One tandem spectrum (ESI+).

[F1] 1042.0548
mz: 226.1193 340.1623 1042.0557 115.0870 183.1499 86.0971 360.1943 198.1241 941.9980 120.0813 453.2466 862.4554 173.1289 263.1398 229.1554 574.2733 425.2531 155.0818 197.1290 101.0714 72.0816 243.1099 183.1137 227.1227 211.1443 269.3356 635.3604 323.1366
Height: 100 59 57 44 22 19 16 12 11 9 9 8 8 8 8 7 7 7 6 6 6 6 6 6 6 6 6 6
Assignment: By mass alone: 173.1289 C8H17N2O2+, 155.0818 C7H11N2O2+, 120.0813 C8H10N+, 115.0870 C5H11N2O+, 101.0714 C4H9N2O+, 86.0971 C5H12N+. It comes off at 12.3 min.

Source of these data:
Source: Pseudomonas frederiksbergensis
Mass spectrometer: Q Exactive
Study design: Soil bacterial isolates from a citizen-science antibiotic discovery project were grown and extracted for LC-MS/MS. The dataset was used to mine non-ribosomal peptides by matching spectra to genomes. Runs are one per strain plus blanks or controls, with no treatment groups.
Preparation in this study: Strains cultured, extracted and analyzed by LC-MS/MS on a Q Exactive.
Run details: strain: OS210
Project: Tiny Earth JGI strains Batch 1
